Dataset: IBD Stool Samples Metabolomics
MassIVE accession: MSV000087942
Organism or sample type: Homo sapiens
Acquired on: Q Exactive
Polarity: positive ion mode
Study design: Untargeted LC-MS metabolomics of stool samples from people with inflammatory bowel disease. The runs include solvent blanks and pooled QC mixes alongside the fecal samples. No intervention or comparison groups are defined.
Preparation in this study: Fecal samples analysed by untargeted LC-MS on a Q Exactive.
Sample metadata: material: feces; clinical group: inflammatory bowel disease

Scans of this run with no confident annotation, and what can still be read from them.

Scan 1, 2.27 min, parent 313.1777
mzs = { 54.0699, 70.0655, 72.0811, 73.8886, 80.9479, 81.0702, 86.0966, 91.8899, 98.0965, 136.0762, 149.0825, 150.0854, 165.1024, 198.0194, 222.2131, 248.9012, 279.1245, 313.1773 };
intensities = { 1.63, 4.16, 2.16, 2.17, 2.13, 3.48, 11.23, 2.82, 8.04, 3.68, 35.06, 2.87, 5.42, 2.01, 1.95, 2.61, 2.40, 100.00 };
ann = ["", "C4H8N+", "C4H10N+", "", "", "C6H9+", "C5H12N+", "", "C6H12N+", "C8H10NO+", "C7H9N4+ from *N(C)c1ncnc2[nH]ccc12", "", "C9H13N2O+ from *C1CN(C(=O)CC#N)CCC1C", "", "", "", "", "C16H21N6O+ precursor"]
Interpretation: [M+H]+ of C16H20N6O, probably Tofacitinib, CC1CCN(C(=O)CC#N)CC1N(C)c1ncnc2[nH]ccc12.
Possible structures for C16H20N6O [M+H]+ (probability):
- 86% Tofacitinib, CC1CCN(C(=O)CC#N)CC1N(C)c1ncnc2[nH]ccc12
- 3% CC1CCN(C(=O)CC#N)CC1N(C)c1ncnc2c1N=CC2
- 11% none of these

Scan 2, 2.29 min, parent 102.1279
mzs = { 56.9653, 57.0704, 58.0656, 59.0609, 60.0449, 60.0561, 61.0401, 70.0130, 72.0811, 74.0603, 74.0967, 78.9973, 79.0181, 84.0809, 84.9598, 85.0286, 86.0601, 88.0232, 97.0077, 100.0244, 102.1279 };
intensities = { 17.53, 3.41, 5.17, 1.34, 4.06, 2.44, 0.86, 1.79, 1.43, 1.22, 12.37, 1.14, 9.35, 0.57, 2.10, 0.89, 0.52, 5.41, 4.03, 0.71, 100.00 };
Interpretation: Tentative composition C6H16N+.

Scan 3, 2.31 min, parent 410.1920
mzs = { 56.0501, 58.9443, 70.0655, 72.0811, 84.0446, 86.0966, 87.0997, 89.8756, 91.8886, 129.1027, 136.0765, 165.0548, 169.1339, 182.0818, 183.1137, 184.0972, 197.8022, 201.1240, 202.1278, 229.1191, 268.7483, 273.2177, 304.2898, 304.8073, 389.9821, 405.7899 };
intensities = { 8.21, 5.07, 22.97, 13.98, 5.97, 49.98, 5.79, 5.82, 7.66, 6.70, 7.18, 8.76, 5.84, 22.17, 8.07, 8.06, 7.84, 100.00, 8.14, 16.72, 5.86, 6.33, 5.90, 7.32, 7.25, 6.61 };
ann = ["C3H6N+", "", "C4H8N+", "C4H10N+", "C4H6NO+", "C5H12N+", "", "", "", "C6H13N2O+", "C8H10NO+", "C9H9O3+", "C9H17N2O+", "C9H12NO3+", "C9H15N2O2+", "C9H14NO3+", "", "C9H17N2O3+", "", "C10H17N2O4+", "", "", "", "", "", ""]
Interpretation: [M+H]+ of C19H27N3O7; a weak lead is Asp-Ile-Tyr, CCC(C)C(NC(=O)C(N)CC(=O)O)C(=O)NC(Cc1ccc(O)cc1)C(=O)O or something close to it.
Possible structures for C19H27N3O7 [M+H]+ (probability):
- 32% Asp-Ile-Tyr, CCC(C)C(NC(=O)C(N)CC(=O)O)C(=O)NC(Cc1ccc(O)cc1)C(=O)O
- 8% Asp-Leu-Tyr, CC(C)CC(NC(=O)C(N)CC(=O)O)C(=O)NC(Cc1ccc(O)cc1)C(=O)O
- 60% none of these

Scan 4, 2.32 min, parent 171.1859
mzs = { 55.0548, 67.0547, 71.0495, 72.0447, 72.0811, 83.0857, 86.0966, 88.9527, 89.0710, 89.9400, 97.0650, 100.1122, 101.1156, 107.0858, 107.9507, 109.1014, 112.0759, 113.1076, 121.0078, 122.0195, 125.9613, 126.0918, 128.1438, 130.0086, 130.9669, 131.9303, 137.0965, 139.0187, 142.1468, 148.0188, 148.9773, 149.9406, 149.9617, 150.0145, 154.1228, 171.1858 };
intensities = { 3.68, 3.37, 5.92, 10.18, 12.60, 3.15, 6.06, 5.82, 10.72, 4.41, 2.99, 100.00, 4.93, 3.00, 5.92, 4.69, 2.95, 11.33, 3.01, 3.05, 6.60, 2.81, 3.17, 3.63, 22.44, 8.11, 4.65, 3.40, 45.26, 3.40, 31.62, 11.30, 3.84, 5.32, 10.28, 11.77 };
ann = ["", "", "", "", "C4H10N+ (C6H13N lost)", "", "C5H12N+ (C5H11N lost)", "", "", "", "", "C6H14N+ (C4H9N lost)", "", "", "", "", "", "C6H13N2+ (C4H10 lost)", "", "", "", "", "", "", "", "", "", "", "", "", "", "", "", "", "", "C10H23N2+ precursor"]
Interpretation: Ion C10H23N2+, likely [M+H]+ of C10H22N2; structure open.
Possible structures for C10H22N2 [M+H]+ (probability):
- 17% N,N,N',N'-tetraethylethene-1,2-diamine, CCN(C=CN(CC)CC)CC
- 83% none of these

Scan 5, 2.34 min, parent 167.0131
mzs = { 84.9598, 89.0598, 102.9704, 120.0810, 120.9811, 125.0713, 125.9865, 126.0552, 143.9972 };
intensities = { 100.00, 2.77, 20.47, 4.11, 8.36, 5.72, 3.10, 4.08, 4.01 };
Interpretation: Reads as inorganic or metal-containing ion.

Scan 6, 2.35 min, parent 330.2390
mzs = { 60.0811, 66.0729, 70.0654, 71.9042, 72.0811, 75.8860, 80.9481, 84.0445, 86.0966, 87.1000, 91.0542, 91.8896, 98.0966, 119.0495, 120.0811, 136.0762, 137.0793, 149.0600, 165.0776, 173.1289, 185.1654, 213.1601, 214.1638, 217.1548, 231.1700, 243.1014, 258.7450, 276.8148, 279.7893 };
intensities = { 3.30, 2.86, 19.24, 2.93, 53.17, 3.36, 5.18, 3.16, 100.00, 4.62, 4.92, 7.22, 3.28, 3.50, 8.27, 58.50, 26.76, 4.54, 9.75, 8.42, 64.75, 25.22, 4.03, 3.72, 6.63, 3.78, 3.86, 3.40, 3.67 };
ann = ["", "", "C4H8N+", "", "C4H10N+", "", "", "", "C5H12N+", "", "C7H7+", "", "", "", "C8H10N+", "C8H10NO+", "", "C9H9O2+", "", "C8H17N2O2+", "C10H21N2O+", "C11H21N2O2+", "", "", "C11H23N2O3+ (C5H9NO lost)", "", "", "", ""]
Interpretation: Ion C16H32N3O4+, likely [M+H]+ of C16H31N3O4; structure open.
Possible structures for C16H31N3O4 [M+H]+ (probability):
- 11% Leu-Val-Val, CC(C)CC(N)C(=O)NC(C(=O)NC(C(=O)O)C(C)C)C(C)C
- 5% Ile-Val-Val, CCC(C)C(N)C(=O)NC(C(=O)NC(C(=O)O)C(C)C)C(C)C
- 5% Val-Ile-Val, CCC(C)C(NC(=O)C(N)C(C)C)C(=O)NC(C(=O)O)C(C)C
- 3% Val-Leu-Val, CC(C)CC(NC(=O)C(N)C(C)C)C(=O)NC(C(=O)O)C(C)C
- 76% none of these

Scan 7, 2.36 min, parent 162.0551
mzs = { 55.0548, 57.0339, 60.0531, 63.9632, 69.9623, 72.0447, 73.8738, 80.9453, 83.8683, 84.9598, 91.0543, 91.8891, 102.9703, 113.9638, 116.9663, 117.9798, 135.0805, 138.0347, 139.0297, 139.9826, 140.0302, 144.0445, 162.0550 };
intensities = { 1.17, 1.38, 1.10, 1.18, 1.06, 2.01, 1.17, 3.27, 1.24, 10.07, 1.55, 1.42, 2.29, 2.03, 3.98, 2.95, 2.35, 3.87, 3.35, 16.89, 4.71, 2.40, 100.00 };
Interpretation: Tentative composition C9H8NO2+.

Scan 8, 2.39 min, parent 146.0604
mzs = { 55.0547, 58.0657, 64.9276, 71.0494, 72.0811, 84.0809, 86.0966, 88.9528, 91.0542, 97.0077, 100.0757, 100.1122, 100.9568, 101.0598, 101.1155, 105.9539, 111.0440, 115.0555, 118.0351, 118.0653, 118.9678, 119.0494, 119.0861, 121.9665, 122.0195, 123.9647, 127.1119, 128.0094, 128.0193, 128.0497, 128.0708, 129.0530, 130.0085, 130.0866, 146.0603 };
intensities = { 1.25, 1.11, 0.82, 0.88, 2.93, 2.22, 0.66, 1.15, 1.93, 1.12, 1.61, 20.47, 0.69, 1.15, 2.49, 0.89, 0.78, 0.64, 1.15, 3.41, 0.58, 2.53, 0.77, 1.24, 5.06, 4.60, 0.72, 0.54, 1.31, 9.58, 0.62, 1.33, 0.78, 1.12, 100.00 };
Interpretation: Composition C9H8NO+; not identified further. This scan alone may not settle the call.

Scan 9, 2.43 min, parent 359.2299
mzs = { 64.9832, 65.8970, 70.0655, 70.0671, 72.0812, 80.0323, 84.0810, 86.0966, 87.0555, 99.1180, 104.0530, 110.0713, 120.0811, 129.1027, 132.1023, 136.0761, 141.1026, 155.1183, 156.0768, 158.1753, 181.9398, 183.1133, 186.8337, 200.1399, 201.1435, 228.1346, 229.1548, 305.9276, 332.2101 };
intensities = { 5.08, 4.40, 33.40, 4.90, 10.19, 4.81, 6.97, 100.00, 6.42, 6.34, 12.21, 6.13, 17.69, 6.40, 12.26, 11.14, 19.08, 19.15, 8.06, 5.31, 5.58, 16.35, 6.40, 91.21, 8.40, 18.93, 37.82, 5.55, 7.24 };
ann = ["", "", "C4H8N+", "", "C4H10N+", "", "C5H10N+", "C5H12N+", "C3H7N2O+", "C7H15+", "", "C5H8N3+", "C8H10N+", "C6H13N2O+", "C6H14NO2+", "C8H10NO+", "C7H13N2O+", "C8H15N2O+", "C6H10N3O2+", "", "", "C9H15N2O2+", "", "C9H18N3O2+", "", "C10H18N3O3+", "C11H21N2O3+", "", ""]
Interpretation: [M+H]+ of C16H30N4O5; a weak lead is Asn-Leu-Ile, CCC(C)C(NC(=O)C(CC(C)C)NC(=O)C(N)CC(N)=O)C(=O)O or something close to it.

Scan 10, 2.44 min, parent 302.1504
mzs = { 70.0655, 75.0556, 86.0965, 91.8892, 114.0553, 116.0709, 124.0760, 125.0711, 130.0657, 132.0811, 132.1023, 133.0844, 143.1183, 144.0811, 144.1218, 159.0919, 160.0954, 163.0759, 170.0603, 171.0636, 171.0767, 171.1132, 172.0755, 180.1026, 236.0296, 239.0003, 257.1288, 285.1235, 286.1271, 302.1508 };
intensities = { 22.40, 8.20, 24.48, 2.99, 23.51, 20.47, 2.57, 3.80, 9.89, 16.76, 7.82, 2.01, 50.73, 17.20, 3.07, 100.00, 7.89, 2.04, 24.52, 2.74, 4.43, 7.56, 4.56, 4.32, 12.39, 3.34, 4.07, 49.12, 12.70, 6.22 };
ann = ["C4H8N+", "C2H7N2O+", "C5H12N+", "", "C5H8NO2+", "C5H10NO2+", "", "", "C9H8N+", "C9H10N+", "C6H14NO2+", "", "C7H15N2O+", "C10H10N+", "", "C10H11N2+", "", "", "C11H8NO+", "", "C7H11N2O3+", "C8H15N2O2+", "C11H10NO+", "C10H14NO2+", "", "", "C15H17N2O2+ (CH3NO lost)", "C16H17N2O3+ (NH3 lost)", "", "C16H20N3O3+ precursor"]
Interpretation: Likely trp-pro, NC(Cc1c[nH]c2ccccc12)C(=O)N1CCCC1C(=O)O or a close isomer (C16H19N3O3, [M+H]+). Class: Carboxylic acids and derivatives.
Possible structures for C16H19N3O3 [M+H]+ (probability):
- 80% trp-pro, NC(Cc1c[nH]c2ccccc12)C(=O)N1CCCC1C(=O)O
- 20% none of these

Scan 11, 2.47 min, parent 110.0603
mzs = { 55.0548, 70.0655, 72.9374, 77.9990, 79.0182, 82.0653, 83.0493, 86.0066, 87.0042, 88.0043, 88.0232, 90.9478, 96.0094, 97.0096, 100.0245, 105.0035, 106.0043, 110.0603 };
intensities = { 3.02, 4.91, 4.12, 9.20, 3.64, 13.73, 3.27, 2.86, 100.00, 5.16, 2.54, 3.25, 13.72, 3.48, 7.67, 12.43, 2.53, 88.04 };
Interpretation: Composition C6H8NO+; not identified further. This scan alone may not settle the call. Much of the strong signal is not assigned to this ion.

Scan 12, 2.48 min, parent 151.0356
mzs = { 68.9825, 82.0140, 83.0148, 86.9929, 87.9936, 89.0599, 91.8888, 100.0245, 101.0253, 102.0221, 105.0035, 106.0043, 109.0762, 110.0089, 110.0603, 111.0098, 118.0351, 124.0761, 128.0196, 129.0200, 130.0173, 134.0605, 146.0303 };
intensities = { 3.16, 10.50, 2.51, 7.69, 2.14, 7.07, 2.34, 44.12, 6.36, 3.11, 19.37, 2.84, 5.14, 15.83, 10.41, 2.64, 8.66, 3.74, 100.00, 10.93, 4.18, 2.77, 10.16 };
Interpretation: Likely magnesium adduct ion: MgC5H7N2O2+.

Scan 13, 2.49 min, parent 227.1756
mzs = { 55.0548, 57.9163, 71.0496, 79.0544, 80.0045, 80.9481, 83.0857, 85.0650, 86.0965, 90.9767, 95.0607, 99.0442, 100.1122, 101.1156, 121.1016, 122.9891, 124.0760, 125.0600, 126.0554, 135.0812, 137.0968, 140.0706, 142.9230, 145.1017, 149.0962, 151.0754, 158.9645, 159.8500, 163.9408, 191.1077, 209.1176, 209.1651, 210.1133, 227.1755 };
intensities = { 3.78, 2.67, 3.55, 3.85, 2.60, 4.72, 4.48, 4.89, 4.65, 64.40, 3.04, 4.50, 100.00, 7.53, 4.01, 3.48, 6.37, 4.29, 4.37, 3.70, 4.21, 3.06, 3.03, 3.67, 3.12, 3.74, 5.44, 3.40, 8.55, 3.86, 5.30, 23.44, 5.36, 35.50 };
ann = ["", "", "", "", "", "", "C6H11+", "C5H9O+", "C5H12N+", "", "", "C5H7O2+", "C6H14N+", "", "C9H13+", "", "C7H10NO+", "C7H9O2+", "C6H8NO2+", "", "C9H13O+ (C3H10N2O lost)", "", "", "", "", "", "", "", "", "", "", "C12H21N2O+ (H2O lost)", "", "C12H23N2O2+ precursor"]
Interpretation: Ion C12H23N2O2+, likely [M+H]+ of C12H22N2O2; structure open.
Possible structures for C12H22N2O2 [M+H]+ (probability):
- 57% 1,8-diazacyclotetradecane-2,7-dione, O=C1CCCCC(=O)NCCCCCCN1
- 43% none of these

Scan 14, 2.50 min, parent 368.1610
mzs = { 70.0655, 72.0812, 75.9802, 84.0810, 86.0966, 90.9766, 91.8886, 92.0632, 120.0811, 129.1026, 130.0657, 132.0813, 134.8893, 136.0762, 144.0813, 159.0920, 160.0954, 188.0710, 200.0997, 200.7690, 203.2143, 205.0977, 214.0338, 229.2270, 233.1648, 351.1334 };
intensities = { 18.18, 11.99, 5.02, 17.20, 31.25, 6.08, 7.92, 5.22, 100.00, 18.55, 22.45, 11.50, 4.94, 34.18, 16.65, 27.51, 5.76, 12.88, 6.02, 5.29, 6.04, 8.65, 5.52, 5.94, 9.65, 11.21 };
ann = ["C4H8N+", "C4H10N+", "", "C5H10N+", "C5H12N+", "", "", "", "C8H10N+", "C6H13N2O+", "C9H8N+", "C9H10N+", "", "C8H10NO+", "C10H10N+", "C10H11N2+", "", "C11H10NO2+", "", "", "", "C11H13N2O2+", "", "", "", ""]
Interpretation: [M+H]+ of C20H21N3O4; a weak lead is Tryptophyltyrosine, NC(Cc1c[nH]c2ccccc12)C(=O)NC(Cc1ccc(O)cc1)C(=O)O or something close to it.
Possible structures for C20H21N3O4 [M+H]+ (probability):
- 69% Tryptophyltyrosine, NC(Cc1c[nH]c2ccccc12)C(=O)NC(Cc1ccc(O)cc1)C(=O)O
- 31% none of these

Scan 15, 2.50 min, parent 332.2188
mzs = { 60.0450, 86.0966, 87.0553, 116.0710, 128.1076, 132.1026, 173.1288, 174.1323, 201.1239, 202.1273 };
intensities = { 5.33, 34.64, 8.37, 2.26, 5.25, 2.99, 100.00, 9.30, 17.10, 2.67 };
ann = ["C2H6NO+", "C5H12N+", "C3H7N2O+", "", "C7H14NO+", "", "C8H17N2O2+", "", "C9H17N2O3+", ""]
Interpretation: [M+H]+ of C15H29N3O5; a weak lead is Ser-Ile-Leu, CCC(C)C(NC(=O)C(N)CO)C(=O)NC(CC(C)C)C(=O)O or something close to it. Class: Carboxylic acids and derivatives.
Possible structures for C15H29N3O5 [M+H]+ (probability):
- 16% Ser-Ile-Ile, CCC(C)C(NC(=O)C(NC(=O)C(N)CO)C(C)CC)C(=O)O
- 10% Ser-Ile-Leu, CCC(C)C(NC(=O)C(N)CO)C(=O)NC(CC(C)C)C(=O)O
- 4% Ser-Leu-Leu, CC(C)CC(NC(=O)C(CC(C)C)NC(=O)C(N)CO)C(=O)O
- 4% Ser-Leu-Ile, CCC(C)C(NC(=O)C(CC(C)C)NC(=O)C(N)CO)C(=O)O
- 66% none of these
